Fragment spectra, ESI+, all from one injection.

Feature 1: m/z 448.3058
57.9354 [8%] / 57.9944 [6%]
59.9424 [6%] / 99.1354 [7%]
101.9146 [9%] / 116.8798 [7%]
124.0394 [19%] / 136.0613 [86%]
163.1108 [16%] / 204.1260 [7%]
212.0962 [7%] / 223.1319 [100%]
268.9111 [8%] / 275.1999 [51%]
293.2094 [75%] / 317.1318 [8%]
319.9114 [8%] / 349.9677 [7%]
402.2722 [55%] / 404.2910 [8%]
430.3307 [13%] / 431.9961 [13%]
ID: Best ion formula, uncertain: C26H42NO5+. Estimated probability 0.89. Elutes at 6.8 min.
Peaks: 293.2094 = C18H29O3+; 275.1999 = C18H27O2+; 223.1319 = C13H19O3+; 163.1108 = C11H15O+; 124.0394 = C6H6NO2+

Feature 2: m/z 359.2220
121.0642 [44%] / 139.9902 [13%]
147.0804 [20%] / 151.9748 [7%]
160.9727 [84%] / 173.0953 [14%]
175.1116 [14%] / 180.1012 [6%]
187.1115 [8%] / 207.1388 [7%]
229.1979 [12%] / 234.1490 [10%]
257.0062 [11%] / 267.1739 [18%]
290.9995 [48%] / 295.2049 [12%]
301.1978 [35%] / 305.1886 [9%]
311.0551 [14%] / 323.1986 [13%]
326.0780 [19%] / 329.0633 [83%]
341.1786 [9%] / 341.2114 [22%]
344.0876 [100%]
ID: C22H31O4+; most likely C22H30O4 as [M+H]+. No structure assigned. Elutes at 6.8 min.

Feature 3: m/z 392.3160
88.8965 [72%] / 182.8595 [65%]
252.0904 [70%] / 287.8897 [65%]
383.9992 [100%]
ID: Best ion formula, uncertain: C24H42NO3+. Elutes at 6.9 min.

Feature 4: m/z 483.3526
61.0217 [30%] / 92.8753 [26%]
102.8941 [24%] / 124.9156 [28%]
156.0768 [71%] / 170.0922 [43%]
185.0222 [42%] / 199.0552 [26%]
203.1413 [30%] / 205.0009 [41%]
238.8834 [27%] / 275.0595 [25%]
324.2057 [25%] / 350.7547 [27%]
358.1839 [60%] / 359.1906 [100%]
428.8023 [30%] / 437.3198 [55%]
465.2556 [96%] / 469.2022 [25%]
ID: Best ion formula, uncertain: C24H51O9+. This scan alone may not settle the call. Elutes at 7.1 min.

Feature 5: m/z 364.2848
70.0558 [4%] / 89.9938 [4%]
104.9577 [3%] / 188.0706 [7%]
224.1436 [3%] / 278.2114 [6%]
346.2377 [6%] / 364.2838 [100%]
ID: Best ion formula, uncertain: C22H38NO3+. Elutes at 7.1 min.

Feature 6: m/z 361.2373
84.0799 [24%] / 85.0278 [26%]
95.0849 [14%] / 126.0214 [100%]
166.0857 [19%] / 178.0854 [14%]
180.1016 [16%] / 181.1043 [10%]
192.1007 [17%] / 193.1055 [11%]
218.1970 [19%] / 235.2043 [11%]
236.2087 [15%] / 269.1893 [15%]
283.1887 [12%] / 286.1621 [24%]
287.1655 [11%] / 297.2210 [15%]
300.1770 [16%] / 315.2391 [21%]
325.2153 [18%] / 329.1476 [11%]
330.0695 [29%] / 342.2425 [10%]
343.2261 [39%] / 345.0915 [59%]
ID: Mass differences fit H2O to 343.2261, 2 H2O to 325.2153, C6H6 to 283.1887. Low-mass fragments fit 95.0849 C7H11+, 85.0278 C4H5O2+, 84.0799 C5H10N+. Elutes at 7.2 min.

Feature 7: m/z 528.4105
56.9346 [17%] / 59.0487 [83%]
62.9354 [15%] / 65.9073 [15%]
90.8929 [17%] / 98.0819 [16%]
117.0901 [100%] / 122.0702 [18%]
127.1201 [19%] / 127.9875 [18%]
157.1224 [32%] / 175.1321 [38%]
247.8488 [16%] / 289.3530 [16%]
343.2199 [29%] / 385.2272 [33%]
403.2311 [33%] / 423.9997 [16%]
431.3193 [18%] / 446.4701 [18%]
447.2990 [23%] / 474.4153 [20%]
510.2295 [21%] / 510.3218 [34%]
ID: The ion is C26H58NO9+. This scan alone may not settle the call. Elutes at 7.2 min.

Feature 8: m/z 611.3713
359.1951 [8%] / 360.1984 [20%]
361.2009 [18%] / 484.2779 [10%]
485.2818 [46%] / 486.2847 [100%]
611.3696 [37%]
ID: Best ion formula, uncertain: C35H56KO6+. This ion alone may not settle the call. Some main peaks are unassigned, so the spectrum may be mixed. Elutes at 7.2 min.

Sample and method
Source given for the study: environmental samples
Instrument: LTQ Orbitrap Elite
Study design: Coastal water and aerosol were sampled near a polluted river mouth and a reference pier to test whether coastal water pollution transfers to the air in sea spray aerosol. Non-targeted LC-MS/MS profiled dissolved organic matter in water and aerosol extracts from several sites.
Setting: river water (Tijuana River)
Latitude and longitude as deposited: 32.55 N, 117.08 W
Method: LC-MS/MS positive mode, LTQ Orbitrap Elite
Material: seawater or river water
Extract: PPL solid-phase extraction
Site: Tijuana River
Dataset: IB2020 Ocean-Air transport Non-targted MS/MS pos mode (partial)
